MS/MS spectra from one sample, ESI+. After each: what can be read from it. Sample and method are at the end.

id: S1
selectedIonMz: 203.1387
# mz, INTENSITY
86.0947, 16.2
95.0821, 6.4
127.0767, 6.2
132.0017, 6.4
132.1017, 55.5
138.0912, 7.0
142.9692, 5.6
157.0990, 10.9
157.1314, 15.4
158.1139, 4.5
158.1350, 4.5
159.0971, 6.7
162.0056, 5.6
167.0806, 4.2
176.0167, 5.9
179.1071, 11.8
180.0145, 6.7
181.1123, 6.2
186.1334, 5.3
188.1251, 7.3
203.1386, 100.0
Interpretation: Tentatively Ala-Leu, CC(C)CC(NC(=O)C(C)N)C(=O)O or a related isomer (C9H18N2O3, [M+H]+). Elutes at 0.6 min.

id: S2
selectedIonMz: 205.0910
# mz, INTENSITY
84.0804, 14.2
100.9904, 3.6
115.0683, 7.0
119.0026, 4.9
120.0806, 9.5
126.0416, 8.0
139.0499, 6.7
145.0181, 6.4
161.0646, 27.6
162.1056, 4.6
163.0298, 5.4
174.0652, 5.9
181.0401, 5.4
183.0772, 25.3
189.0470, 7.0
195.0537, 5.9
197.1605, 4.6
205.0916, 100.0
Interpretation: No annotation. Elutes at 2.4 min.

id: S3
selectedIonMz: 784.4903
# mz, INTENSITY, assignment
89.0601, 100.0, C4H9O2+
133.0364, 13.2, 
133.0861, 89.9, C6H13O3+
134.0892, 13.2, 
177.1086, 25.7, 
185.1006, 11.3, 
197.1207, 16.7, 
199.0907, 14.4, 
204.0690, 11.3, 
209.0933, 14.8, 
217.1125, 12.8, 
223.1387, 12.5, 
233.1079, 12.1, 
242.1266, 12.1, 
247.1104, 13.2, C18H15O+
267.1473, 12.1, C14H21NO4+•
268.1783, 11.3, 
272.0686, 12.8, C18H10NO2+
283.1777, 23.4, C15H25NO4+•
289.1311, 12.1, C16H19NO4+•
310.1938, 12.1, 
321.1369, 16.3, 
339.1281, 12.1, C13H23O10+
349.1906, 12.1, 
353.2188, 16.0, C19H31NO5+•
357.0868, 18.7, 
379.1006, 16.0, C18H19O9+
397.2409, 17.1, C18H37O9+
455.1670, 12.8, 
572.5878, 13.6, 
612.2488, 12.8, 
712.5200, 12.1, 
728.3464, 11.7, 
767.4610, 58.0, C34H71O18+ loss of NH3
782.3672, 12.8, 
784.4860, 98.4, C34H74NO18+ precursor
Interpretation: Ion formula probably C34H74NO18+. Estimated probability 0.76. Elutes at 2.7 min.

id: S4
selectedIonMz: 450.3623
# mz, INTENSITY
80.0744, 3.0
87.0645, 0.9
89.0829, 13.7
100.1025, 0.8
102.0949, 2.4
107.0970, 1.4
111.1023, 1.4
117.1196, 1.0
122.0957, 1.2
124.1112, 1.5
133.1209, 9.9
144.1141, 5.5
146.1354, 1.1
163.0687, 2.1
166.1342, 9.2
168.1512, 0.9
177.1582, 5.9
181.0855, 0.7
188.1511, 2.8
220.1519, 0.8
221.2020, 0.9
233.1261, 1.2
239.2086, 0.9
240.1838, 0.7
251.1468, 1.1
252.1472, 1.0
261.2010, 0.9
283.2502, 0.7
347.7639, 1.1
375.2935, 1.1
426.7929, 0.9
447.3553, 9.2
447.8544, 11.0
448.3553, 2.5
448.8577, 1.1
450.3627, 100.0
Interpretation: Low-mass fragments fit 133.1209 C7H17O2+, 124.1112 C8H14N+, 122.0957 C8H12N+. Elutes at 2.7 min.

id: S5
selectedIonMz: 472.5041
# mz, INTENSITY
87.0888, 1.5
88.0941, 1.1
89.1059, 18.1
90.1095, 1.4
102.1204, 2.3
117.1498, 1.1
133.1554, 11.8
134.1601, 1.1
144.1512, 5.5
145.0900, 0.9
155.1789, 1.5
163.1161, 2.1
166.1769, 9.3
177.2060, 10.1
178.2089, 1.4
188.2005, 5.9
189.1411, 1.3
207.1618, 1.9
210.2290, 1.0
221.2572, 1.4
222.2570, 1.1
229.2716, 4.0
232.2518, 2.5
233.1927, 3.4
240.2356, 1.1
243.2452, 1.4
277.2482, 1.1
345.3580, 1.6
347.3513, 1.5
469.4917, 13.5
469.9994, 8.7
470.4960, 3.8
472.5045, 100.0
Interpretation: Low-mass fragments fit 155.1789 C11H23+, 89.1059 C4H13N2+. Elutes at 2.7 min.

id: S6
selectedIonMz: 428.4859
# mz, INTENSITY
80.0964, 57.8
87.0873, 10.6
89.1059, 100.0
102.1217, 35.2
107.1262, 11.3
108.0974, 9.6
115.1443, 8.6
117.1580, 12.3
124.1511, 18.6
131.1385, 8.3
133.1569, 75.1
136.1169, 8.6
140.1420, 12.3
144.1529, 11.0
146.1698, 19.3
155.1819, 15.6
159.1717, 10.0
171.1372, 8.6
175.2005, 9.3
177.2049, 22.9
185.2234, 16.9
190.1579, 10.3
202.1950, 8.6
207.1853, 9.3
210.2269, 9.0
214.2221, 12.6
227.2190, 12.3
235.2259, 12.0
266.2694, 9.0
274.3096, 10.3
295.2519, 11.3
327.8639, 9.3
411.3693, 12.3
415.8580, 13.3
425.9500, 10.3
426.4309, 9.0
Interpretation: Low-mass fragments fit 140.1420 C9H18N+, 89.1059 C4H13N2+. Elutes at 2.7 min.

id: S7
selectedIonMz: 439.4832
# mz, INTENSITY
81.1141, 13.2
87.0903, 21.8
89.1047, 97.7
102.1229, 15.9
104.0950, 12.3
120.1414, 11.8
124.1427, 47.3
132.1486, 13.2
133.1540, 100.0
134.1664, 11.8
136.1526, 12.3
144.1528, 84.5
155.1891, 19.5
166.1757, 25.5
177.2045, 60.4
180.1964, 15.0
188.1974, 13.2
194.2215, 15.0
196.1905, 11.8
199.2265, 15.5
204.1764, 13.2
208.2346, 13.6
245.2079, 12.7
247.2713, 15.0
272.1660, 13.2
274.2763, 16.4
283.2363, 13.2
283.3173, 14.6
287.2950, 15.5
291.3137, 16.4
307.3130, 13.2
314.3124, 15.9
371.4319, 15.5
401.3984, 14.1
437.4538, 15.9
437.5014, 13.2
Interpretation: Low-mass fragments fit 132.1486 C6H18N3+, 87.0903 C4H11N2+. Elutes at 2.7 min.

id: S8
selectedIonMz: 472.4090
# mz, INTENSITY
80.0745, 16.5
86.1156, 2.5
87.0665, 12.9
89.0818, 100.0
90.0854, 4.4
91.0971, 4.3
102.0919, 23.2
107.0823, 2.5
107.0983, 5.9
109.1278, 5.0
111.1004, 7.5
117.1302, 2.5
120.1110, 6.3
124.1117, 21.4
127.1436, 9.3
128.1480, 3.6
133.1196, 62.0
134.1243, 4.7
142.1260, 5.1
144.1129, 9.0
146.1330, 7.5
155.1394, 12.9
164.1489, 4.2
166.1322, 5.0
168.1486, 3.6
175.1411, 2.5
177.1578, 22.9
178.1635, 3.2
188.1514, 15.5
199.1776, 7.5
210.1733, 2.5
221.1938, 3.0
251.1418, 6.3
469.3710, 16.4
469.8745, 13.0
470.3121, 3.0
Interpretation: Low-mass fragments fit 124.1117 C8H14N+, 102.0919 C5H12NO+. Elutes at 2.7 min.

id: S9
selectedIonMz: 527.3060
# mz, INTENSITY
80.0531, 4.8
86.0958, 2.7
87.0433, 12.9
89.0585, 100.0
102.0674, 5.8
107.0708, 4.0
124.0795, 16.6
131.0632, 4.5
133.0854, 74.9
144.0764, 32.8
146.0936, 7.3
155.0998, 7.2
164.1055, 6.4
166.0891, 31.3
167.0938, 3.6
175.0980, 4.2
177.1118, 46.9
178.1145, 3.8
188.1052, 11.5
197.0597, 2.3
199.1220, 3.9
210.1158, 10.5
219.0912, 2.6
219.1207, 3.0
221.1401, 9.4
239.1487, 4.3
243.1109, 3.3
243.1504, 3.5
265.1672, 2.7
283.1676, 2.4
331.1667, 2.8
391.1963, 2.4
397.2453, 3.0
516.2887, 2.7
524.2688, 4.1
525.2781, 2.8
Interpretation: Low-mass fragments fit 89.0585 C4H9O2+, 87.0433 C4H7O2+. Possible markers: 89.0585 (polyethylene glycol unit). Elutes at 2.8 min.

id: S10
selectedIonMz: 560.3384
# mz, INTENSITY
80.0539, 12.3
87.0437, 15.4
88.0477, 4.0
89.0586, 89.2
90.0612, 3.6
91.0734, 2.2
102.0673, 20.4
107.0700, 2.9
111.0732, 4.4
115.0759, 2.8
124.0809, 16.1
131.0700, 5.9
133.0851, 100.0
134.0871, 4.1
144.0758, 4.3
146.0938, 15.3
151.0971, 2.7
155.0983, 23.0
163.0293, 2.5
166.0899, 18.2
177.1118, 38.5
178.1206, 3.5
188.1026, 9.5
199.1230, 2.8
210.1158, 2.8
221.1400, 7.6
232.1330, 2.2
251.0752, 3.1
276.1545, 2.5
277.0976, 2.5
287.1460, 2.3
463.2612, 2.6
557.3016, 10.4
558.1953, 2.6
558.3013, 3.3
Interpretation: Low-mass fragments fit 89.0586 C4H9O2+, 87.0437 C4H7O2+. Possible markers: 89.0586 (polyethylene glycol unit). Elutes at 2.8 min.

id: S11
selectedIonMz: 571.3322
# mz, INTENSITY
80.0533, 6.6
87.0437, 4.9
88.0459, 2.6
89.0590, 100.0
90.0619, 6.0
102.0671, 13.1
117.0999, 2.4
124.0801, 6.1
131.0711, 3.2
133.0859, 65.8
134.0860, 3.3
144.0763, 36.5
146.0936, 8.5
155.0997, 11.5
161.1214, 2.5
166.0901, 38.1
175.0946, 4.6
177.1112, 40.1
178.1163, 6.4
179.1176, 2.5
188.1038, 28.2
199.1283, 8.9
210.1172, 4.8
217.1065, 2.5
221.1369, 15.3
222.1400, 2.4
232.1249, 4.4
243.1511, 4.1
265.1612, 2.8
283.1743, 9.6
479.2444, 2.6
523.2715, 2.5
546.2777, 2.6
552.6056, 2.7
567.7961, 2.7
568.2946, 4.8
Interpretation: Low-mass fragments fit 133.0859 C6H13O3+, 89.0590 C4H9O2+. Possible markers: 133.0859 (polyethylene glycol unit), 89.0590 (polyethylene glycol unit). Elutes at 2.8 min.

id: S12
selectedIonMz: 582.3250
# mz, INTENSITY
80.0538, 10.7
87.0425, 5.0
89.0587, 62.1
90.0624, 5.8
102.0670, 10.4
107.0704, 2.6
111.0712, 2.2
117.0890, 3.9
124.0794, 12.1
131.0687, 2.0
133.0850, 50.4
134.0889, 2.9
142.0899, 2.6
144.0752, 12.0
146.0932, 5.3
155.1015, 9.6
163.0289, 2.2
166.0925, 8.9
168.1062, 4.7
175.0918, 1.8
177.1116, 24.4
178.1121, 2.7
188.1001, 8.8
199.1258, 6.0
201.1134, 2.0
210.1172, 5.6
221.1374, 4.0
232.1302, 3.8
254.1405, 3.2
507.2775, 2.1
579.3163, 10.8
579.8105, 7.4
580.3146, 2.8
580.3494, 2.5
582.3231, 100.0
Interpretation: Low-mass fragments fit 144.0752 C5H10N3O2+, 89.0587 C4H9O2+, 87.0425 C4H7O2+. Possible markers: 89.0587 (polyethylene glycol unit). Elutes at 2.8 min.

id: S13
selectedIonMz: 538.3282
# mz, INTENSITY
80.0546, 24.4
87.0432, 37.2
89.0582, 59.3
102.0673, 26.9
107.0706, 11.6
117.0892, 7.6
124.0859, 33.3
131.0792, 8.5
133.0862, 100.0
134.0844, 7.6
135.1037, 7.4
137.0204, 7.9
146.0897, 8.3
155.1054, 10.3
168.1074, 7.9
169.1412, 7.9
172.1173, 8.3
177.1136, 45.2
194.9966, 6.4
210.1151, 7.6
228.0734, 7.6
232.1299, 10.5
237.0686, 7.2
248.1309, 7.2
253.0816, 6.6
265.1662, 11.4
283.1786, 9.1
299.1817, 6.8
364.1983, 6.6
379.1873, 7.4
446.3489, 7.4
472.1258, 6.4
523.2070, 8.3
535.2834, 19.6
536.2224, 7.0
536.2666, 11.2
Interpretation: Low-mass fragments fit 172.1173 C6H14N5O+, 133.0862 C6H13O3+, 124.0859 C6H10N3+, 107.0706 C4H11O3+, 89.0582 C4H9O2+, 87.0432 C4H7O2+. Possible markers: 133.0862 (polyethylene glycol unit), 89.0582 (polyethylene glycol unit). Elutes at 2.8 min.

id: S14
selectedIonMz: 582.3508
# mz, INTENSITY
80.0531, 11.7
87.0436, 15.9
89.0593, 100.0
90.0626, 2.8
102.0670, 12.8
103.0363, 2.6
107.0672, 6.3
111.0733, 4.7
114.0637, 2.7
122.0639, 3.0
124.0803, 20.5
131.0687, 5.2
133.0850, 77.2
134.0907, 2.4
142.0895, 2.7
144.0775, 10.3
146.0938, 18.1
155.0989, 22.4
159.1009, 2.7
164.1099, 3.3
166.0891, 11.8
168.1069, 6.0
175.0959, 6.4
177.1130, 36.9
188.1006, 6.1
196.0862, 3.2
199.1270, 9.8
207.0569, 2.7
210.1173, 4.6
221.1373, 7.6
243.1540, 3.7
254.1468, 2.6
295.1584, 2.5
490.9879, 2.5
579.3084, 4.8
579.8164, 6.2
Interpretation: Low-mass fragments fit 89.0593 C4H9O2+, 87.0436 C4H7O2+. Possible markers: 89.0593 (polyethylene glycol unit). Elutes at 2.8 min.

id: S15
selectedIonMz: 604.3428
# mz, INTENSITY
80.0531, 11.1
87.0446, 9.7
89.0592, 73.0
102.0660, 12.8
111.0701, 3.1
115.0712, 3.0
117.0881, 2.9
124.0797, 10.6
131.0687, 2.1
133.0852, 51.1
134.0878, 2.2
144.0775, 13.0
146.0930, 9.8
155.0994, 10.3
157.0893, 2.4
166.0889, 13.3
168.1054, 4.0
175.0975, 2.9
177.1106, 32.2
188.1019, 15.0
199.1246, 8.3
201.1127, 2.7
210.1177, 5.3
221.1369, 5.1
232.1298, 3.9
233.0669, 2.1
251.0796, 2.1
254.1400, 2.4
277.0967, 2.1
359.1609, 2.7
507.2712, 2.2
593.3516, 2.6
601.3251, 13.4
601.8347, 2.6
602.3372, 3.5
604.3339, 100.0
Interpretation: Low-mass fragments fit 89.0592 C4H9O2+, 87.0446 C4H7O2+. Possible markers: 89.0592 (polyethylene glycol unit). Elutes at 2.8 min.

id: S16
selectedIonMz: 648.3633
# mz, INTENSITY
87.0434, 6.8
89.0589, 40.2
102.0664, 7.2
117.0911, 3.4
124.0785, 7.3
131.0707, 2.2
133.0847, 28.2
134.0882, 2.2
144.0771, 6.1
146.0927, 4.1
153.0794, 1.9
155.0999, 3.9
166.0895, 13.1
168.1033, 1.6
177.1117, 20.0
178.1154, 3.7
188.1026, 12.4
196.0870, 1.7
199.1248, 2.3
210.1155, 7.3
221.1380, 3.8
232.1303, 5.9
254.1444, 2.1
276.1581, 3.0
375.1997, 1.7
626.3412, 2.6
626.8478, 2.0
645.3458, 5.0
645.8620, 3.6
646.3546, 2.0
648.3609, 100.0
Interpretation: Low-mass fragments fit 117.0911 C6H13O2+, 89.0589 C4H9O2+, 87.0434 C4H7O2+. Possible markers: 89.0589 (polyethylene glycol unit). Elutes at 2.8 min.

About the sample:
Sample origin: Homo sapiens
Acquired on: maXis
Run details: extract: methanol-water (1:1); clinical group: healthy; method: reverse phase C18, ESI positive, maXis II; material: feces
Dataset: twin study
Accession: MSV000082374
